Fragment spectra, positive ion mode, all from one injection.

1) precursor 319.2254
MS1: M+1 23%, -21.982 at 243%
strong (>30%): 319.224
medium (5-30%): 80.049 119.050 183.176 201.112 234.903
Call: The ion is C18H32NaO3+. Another ion of the same compound would help confirm this. RT = 83 s Energy setting: 20.

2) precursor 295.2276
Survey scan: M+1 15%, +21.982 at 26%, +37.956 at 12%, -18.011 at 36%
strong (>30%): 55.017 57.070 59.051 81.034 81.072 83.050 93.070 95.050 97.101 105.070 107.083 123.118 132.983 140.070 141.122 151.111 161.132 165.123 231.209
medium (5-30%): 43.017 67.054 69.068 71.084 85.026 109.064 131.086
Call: C18H31O3+; most likely C18H30O3 as [M+H]+. No structure assigned. RT = 77 s Energy setting: 20.

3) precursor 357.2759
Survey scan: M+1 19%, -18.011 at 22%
strong (>30%): 71.085 [C5H11+] 85.040 [C3H5N2O+] 87.056 [C3H7N2O+] 111.116 [C8H15+] 161.133 [C12H17+] 304.228 339.266
medium (5-30%): 59.062 60.043 [C2H6NO+] 61.039 67.054 [C5H7+] 71.011 77.039 [C6H5+] 81.066 89.036 95.083 96.925 97.100 103.039 [C4H7O3+] 107.082 [C3H11N2O2+] 121.099 123.116 [C9H15+] 126.092 [C7H12NO+] 137.135 149.132 [C11H17+] 180.113 222.027 319.227
Call: Ion formula probably C19H37N2O4+. RT = 71 s Energy setting: 20.

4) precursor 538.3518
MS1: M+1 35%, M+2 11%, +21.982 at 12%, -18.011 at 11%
strong (>30%): 104.107 [C5H14NO+] 184.073 [C5H15NO4P+] 520.341 [C26H51NO7P+ (H2O lost)]
medium (5-30%): 59.059 86.094 91.052 353.267 [C21H37O4+] 440.955 452.956 502.327 [C26H49NO6P+ (2 H2O lost)] 521.342 538.348 [C26H53NO8P+ precursor]
weak (<5%): 60.081 [C3H10N+] 80.055 185.075
Call: Probably LPC 18:1;O, C26H52NO8P, as [M+H]+. RT = 68 s Energy setting: 20.

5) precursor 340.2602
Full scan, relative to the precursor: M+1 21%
strong (>30%): 209.164 [C12H21N2O+] 322.248 [C18H32N3O2+ (H2O lost)] 340.260 [C18H34N3O3+ precursor]
medium (5-30%): 59.060 [C2H7N2+] 73.064 [C4H9O+] 96.081 [C6H10N+] 100.114 114.092 213.193 226.192 227.173 304.265
Call: C18H34N3O3+; most likely C18H33N3O3 as [M+H]+. No structure assigned. RT = 66 s Energy setting: 20.
Candidates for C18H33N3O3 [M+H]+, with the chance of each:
- 0.20 O=C1CCCCCNC(=O)CCCCCNC(=O)CCCCCN1
- 0.15 O=C1CCCCCNC(=O)CCCCC(=O)NCCCCCCN1 (in silico)
- 0.65 not listed

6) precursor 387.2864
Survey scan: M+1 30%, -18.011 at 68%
strong (>30%): 59.060 [C2H7N2+] 85.040 [C3H5N2O+] 271.168
medium (5-30%): 44.049 [C2H6N+] 55.053 [C4H7+] 57.072 60.045 [C2H6NO+] 60.062 67.054 [C5H7+] 69.070 [C5H9+] 81.069 [C6H9+] 87.044 [C4H7O2+] 89.060 91.053 96.094 102.056 106.051 114.127 [C7H16N+] 117.071 121.100 137.100 180.180 195.146 215.135 230.983 280.145 284.907 285.182
Call: Ion formula probably C20H39N2O5+. Another ion of the same compound would help confirm this. RT = 73 s Energy setting: 20.

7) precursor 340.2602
strong (>30%): 209.164 [C12H21N2O+] 322.247 340.261 [C18H34N3O3+ precursor]
medium (5-30%): 96.080 [C6H10N+] 100.113 114.091 [C6H12NO+] 204.150 213.196 [C12H25N2O+] 223.142 226.190 227.175 [C12H23N2O2+] 304.240
weak (<5%): 113.103 168.102 [C9H14NO2+]
Call: C18H34N3O3+; most likely C18H33N3O3 as [M+H]+. No structure assigned. RT = 75 s Energy setting: 20.
Candidates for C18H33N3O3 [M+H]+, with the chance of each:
- 0.20 O=C1CCCCCNC(=O)CCCCCNC(=O)CCCCCN1
- 0.15 O=C1CCCCCNC(=O)CCCCC(=O)NCCCCCCN1 (in silico)
- 0.65 not listed

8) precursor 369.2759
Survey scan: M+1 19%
strong (>30%): 59.060 [C2H7N2+] 85.040 [C3H5N2O+] 93.070 [C7H9+] 127.113
medium (5-30%): 55.017 [C3H3O+] 55.053 60.046 69.073 71.084 111.079 113.097 [C7H13O+] 117.067 123.119 149.132 [C11H17+] 160.109 161.126 169.122 [C10H17O2+] 186.912 205.197 235.202 [C11H27N2O3+] 253.212 258.214 281.175 [C16H25O4+ (C4H12N2 lost)] 294.246 337.243
weak (<5%): 142.086 [C7H12NO2+]
Call: Ion formula probably C20H37N2O4+. RT = 81 s Energy setting: 20.

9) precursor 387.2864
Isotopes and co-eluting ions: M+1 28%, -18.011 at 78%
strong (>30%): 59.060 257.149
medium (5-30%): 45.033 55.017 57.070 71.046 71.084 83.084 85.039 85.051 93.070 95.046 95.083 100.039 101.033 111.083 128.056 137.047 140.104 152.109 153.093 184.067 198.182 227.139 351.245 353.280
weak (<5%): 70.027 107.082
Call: Low-mass fragments fit 100.039 C4H6NO2+, 93.070 C7H9+, 85.039 C3H5N2O+, 59.060 C2H7N2+, 57.070 C4H9+. Tentative formulas, best first: C20H39N2O5+ (score 0.31, explains 48%). RT = 80 s Energy setting: 20.

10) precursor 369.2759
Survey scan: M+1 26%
strong (>30%): 85.039 [C3H5N2O+] 113.096 [C7H13O+] 253.217 [C16H29O2+] 319.239 [C19H31N2O2+ (CH6O2 lost)]
medium (5-30%): 44.049 [C2H6N+] 59.062 73.062 78.955 81.069 [C6H9+] 85.102 93.069 [C7H9+] 107.085 [C8H11+] 109.102 123.116 [C9H15+] 133.099 136.076 [C8H10NO+] 141.128 [C9H17O+] 161.131 186.020 199.026 207.135 [C8H19N2O4+] 209.191 226.881 294.241
weak (<5%): 83.050 [C5H7O+] 94.950 96.082 127.109
Call: Ion formula probably C20H37N2O4+. RT = 72 s Energy setting: 20.

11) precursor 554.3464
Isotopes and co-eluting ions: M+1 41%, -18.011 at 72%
strong (>30%): 184.073 [C5H15NO4P+] 554.345 [C26H53NO9P+ precursor]
medium (5-30%): 59.059 62.061 104.105 185.077 204.944 520.339 520.367 536.332
weak (<5%): 71.087 86.096 [C5H12N+] 222.089 [C8H17NO4P+] 256.097 [C15H14NO3+]
Call: C26H53NO9P+; most likely C26H52NO9P as [M+H]+. No structure assigned. Class: Glycerophospholipids. RT = 74 s Energy setting: 20.
Candidates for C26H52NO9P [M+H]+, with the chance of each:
- 0.09 CC(=O)OC(COCCCCCCCCCCCCCCCC(=O)O)COP(=O)([O-])OCC[N+](C)(C)C
- 0.91 not listed

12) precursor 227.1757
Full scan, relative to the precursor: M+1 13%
strong (>30%): 55.055 [C4H7+] 100.112 [C6H14N+]
medium (5-30%): 79.053 [C6H7+] 83.085 [C6H11+] 96.082 137.104 150.126 186.912 209.163
Call: C12H23N2O2+; most likely C12H22N2O2 as [M+H]+. No structure assigned. RT = 69 s Energy setting: 20.

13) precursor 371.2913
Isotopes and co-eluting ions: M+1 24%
strong (>30%): 44.050 [C2H6N+] 59.060 [C2H7N2+] 85.040 [C3H5N2O+] 353.276
medium (5-30%): 53.037 64.976 67.056 74.060 [C3H8NO+] 81.072 87.057 89.057 95.083 97.100 109.099 113.061 115.075 [C6H11O2+] 135.113 [C5H15N2O2+] 137.133 [C10H17+] 165.064 175.069 269.267
weak (<5%): 121.099 134.093 141.130 152.070 [C8H10NO2+] 229.195 [C17H25+] 237.227 268.268
Call: Ion formula probably C20H39N2O4+. RT = 66 s Energy setting: 20.

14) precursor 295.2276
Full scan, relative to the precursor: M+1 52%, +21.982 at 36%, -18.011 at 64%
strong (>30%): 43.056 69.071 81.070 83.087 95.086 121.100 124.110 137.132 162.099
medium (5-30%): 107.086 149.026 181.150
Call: Low-mass fragments fit 107.086 C8H11+, 95.086 C7H11+, 81.070 C6H9+. RT = 63 s Energy setting: 20.

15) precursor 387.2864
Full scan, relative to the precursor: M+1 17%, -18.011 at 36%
strong (>30%): 40.962 56.058 59.060 [C2H7N2+] 61.040 85.039 [C3H5N2O+] 85.052 89.059 91.055 95.085 [C7H11+] 107.086 [C8H11+] 128.057 150.089 173.091 [C7H13N2O3+] 199.143 353.280
medium (5-30%): 44.012 70.030 71.087 81.069 [C6H9+] 83.087 93.070 [C7H9+] 133.104 137.043 [C4H9O5+] 145.059 161.127 184.170 [C11H22NO+] 218.123 271.167
Call: Ion formula probably C20H39N2O5+. Another ion of the same compound would help confirm this. RT = 76 s Energy setting: 20.

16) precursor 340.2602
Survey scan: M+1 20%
strong (>30%): 322.248 [C18H32N3O2+ (H2O lost)] 340.258 [C18H34N3O3+ precursor]
medium (5-30%): 44.051 59.060 [C2H7N2+] 100.113 114.090 149.021 196.168 209.163 213.197 226.194 227.148 227.174 279.249 323.233 [C18H31N2O3+ (NH3 lost)]
weak (<5%): 210.168
Call: Ion formula probably C18H34N3O3+. The call may need more than this one scan. RT = 71 s Energy setting: 20.
Candidates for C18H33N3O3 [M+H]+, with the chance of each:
- 0.31 O=C1CCCCCNC(=O)CCCCCNC(=O)CCCCCN1
- 0.03 1-[4,6-bis(1-hydroxypentyl)-1,3,5-triazin-2-yl]pentan-1-ol, CCCCC(O)c1nc(C(O)CCCC)nc(C(O)CCCC)n1
- 0.66 not listed

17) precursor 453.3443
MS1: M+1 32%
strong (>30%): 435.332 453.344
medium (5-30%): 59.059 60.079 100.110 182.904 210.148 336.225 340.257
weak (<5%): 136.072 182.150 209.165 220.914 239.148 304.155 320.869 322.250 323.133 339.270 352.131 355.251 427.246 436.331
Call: Ion formula probably C24H45N4O4+. RT = 63 s Energy setting: 20.

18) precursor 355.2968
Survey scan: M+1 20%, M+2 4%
strong (>30%): 59.061 [C2H7N2+]
Call: Ion formula probably C20H39N2O3+. RT = 78 s Energy setting: 20.

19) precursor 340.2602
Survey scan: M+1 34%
strong (>30%): 209.164 [C12H21N2O+] 322.247 [C18H32N3O2+ (H2O lost)] 340.258 [C18H34N3O3+ precursor]
medium (5-30%): 59.059 69.070 [C5H9+] 96.080 [C6H10N+] 100.075 [C5H10NO+] 100.113 [C6H14N+] 102.129 113.108 115.074 128.950 193.170 [C12H21N2+] 213.195 226.190 227.175 [C12H23N2O2+] 240.194 294.210
weak (<5%): 83.084 210.182
Call: C18H34N3O3+; most likely C18H33N3O3 as [M+H]+. No structure assigned. RT = 81 s Energy setting: 20.
Candidates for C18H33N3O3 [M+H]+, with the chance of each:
- 0.20 O=C1CCCCCNC(=O)CCCCCNC(=O)CCCCCN1
- 0.15 O=C1CCCCCNC(=O)CCCCC(=O)NCCCCCCN1 (in silico)
- 0.65 not listed

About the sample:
Species named by the depositors: Mesocricetus auratus
Acquired on: Agilent 6545 QTOF
Run details: material: Brain; chromatography: Reversed phase; Agilent InfinityLab Poroshell 120 EC-C18 (100 x 3mm,2.7um)
Study: Advanced Lipidomics Using UHPLC-ESI-QTOF-MS/MS Reveals Novel Lipids in Hibernating Syrian Hamsters
Repository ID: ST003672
